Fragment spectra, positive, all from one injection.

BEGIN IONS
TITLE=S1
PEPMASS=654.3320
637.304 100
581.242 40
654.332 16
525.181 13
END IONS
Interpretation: Tentatively CC(C)(C)c1ccc(OP2(=O)OCC3(CO2)COP(=O)(Oc2ccc(C(C)(C)C)cc2C(C)(C)C)OC3)c(C(C)(C)C)c1 (C33H50O8P2, [M+NH4]+). Eluted at 149 s.
Annotated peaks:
- 654.332 precursor
- 637.304 C33H51O8P2+ (loss of NH3)
- 581.242 C29H43O8P2+ (loss of C4H11N)
- 525.181 C25H35O8P2+
Chance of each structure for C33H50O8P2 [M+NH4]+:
- CC(C)(C)c1ccc(OP2(=O)OCC3(CO2)COP(=O)(Oc2ccc(C(C)(C)C)cc2C(C)(C)C)OC3)c(C(C)(C)C)c1, p=63%
- none of these, p=37%

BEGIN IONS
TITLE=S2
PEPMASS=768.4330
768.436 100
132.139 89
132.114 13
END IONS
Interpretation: Low-mass fragments fit 132.139 C7H18NO+, 132.114 C5H14N3O+. Eluted at 154 s.

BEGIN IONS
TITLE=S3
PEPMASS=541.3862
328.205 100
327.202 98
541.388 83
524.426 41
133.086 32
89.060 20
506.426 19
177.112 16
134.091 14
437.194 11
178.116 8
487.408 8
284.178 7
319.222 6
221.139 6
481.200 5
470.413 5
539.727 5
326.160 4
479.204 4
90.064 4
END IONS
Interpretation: Low-mass fragments fit 133.086 C6H13O3+, 89.060 C4H9O2+. Often a marker: 133.086 (polyethylene glycol unit), 89.060 (polyethylene glycol unit); isomers are possible. Eluted at 142 s.

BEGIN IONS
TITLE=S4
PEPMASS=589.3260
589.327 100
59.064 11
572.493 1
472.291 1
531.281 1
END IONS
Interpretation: Tentative composition C35H45N2O6+. Another ion of the same compound would help confirm this. Eluted at 137 s.

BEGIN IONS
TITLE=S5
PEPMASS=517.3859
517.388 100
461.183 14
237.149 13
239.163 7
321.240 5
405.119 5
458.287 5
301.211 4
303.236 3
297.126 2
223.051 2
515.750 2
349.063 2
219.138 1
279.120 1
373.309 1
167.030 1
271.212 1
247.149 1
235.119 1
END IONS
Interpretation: Tentative composition C30H54NaO5+. Eluted at 138 s.

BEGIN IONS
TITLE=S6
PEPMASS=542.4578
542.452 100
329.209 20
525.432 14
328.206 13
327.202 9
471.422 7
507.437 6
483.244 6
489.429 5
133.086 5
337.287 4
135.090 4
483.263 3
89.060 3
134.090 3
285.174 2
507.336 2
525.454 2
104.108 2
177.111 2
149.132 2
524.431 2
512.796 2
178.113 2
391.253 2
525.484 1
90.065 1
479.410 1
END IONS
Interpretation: Neutral losses: NH3 to 525.432. Low-mass fragments fit 149.132 C11H17+, 104.108 C5H14NO+, 89.060 C4H9O2+. Often a marker: 89.060 (polyethylene glycol unit); isomers are possible. Eluted at 144 s.

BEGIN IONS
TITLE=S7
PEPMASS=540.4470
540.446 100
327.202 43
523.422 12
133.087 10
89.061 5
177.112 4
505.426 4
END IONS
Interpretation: Ion C28H62NO8+, likely [M+NH4]+ of C28H58O8; structure open. Eluted at 146 s.
Annotated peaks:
- 540.446 precursor
- 523.422 C28H59O8+ (loss of NH3)
- 327.202 C14H31O8+
Chance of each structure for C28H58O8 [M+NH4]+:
- CCCCCCCCCCCCCCOCCOCCOCCOCCOCCOCCOCCO, p=26%
- CCCCCCCCCCCCC(C)OCCOCCOCCOCCOCCOCCOCCO (in silico), p=6%
- none of these, p=68%

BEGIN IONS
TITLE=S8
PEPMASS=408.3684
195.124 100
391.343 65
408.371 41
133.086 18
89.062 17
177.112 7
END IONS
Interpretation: Tentatively 2-[2-[2-(2-tetradecoxyethoxy)ethoxy]ethoxy]ethanol, CCCCCCCCCCCCCCOCCOCCOCCOCCO or a related isomer (C22H46O5, [M+NH4]+). Eluted at 156 s.
Annotated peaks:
- 408.371 precursor
- 391.343 C22H47O5+ (loss of NH3)
- 195.124 C8H19O5+
Chance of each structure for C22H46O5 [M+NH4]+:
- 2-[2-[2-(2-tetradecoxyethoxy)ethoxy]ethoxy]ethanol, CCCCCCCCCCCCCCOCCOCCOCCOCCO, p=51%
- none of these, p=49%

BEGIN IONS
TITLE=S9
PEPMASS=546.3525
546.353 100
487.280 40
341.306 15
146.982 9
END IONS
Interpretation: Probably LPC 18:0, C26H54NO7P, as [M+Na]+. Eluted at 139 s.
Annotated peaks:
- 546.353 precursor
- 487.280 C23H45NaO7P+ (loss of C3H9N)
- 341.306 C21H41O3+
- 146.982 C2H5NaO4P+

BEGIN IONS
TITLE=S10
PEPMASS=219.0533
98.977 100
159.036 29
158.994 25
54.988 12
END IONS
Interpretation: Reads as metal adduct ion. Eluted at 141 s.

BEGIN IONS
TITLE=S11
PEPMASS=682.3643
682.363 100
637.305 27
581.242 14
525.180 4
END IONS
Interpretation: Formula candidates: C35H56NO10S+ (score 0.08, explains 100%). Eluted at 157 s.

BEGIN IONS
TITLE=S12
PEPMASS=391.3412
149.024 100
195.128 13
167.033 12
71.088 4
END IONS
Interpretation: Composition C22H47O5+; not identified further. Another ion of the same compound would help confirm this. Eluted at 153 s.

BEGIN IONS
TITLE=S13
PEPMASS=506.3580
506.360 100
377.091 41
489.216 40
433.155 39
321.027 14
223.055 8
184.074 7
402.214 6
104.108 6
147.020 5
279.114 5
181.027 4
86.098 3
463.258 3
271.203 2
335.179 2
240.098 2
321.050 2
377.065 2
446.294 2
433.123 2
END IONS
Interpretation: Tentative composition C26H53NO6P+. Some main peaks are unassigned, so the spectrum may be mixed. Eluted at 141 s.

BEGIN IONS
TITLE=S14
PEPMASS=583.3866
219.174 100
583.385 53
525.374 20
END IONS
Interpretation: Tentative composition C33H51N4O5+. Eluted at 144 s.
Annotated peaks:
- 583.385 precursor
- 219.174 C15H23O+
Chance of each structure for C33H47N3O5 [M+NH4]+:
- CC(C)(C)c1cc(Cn2c(=O)[nH]c(=O)n(Cc3cc(C(C)(C)C)c(O)c(C(C)(C)C)c3)c2=O)cc(C(C)(C)C)c1O, p=46%
- none of these, p=54%

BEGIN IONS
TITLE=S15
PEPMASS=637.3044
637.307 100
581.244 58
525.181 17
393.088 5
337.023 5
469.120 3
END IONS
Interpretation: Tentative composition C33H51O8P2+. Another ion of the same compound would help confirm this. Eluted at 161 s.
Annotated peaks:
- 637.307 precursor
- 581.244 C29H43O8P2+ (loss of C4H8)
- 525.181 C25H35O8P2+
- 469.120 C21H27O8P2+
- 393.088 C15H23O8P2+
- 337.023 C11H15O8P2+

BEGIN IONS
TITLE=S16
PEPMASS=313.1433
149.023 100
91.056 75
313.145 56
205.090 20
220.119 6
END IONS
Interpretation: [M+H]+ of C19H20O4; probably Benzyl butyl phthalate, CCCCOC(=O)c1ccccc1C(=O)OCc1ccccc1 or a near isomer. This scan alone may not settle the call. Eluted at 141 s.
Annotated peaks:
- 313.145 precursor
- 149.023 C8H5O3+
Chance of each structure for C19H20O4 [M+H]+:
- Benzyl butyl phthalate, CCCCOC(=O)c1ccccc1C(=O)OCc1ccccc1, p=84%
- none of these, p=16%

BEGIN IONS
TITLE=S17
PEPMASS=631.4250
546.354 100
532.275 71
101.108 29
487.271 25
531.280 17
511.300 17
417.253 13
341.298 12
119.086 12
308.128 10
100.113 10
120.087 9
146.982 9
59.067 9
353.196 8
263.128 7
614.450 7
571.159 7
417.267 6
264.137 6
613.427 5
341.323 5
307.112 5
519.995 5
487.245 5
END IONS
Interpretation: Low-mass fragments fit 119.086 C9H11+, 101.108 C5H13N2+, 100.113 C6H14N+. Eluted at 137 s.

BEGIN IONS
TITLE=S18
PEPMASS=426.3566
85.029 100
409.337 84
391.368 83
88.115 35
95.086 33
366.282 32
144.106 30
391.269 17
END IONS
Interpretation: Low-mass fragments fit 95.086 C7H11+, 85.029 C4H5O2+. Eluted at 138 s.

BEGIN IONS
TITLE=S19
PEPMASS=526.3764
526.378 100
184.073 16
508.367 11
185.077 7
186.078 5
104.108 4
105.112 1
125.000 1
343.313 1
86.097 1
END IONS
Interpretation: Neutral losses: H2O to 508.367. Low-mass fragments fit 104.108 C5H14NO+. Often a marker: 104.108 (choline); isomers are possible. Eluted at 149 s.

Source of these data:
Method: positive mode
Run type: pooled QC
Dataset: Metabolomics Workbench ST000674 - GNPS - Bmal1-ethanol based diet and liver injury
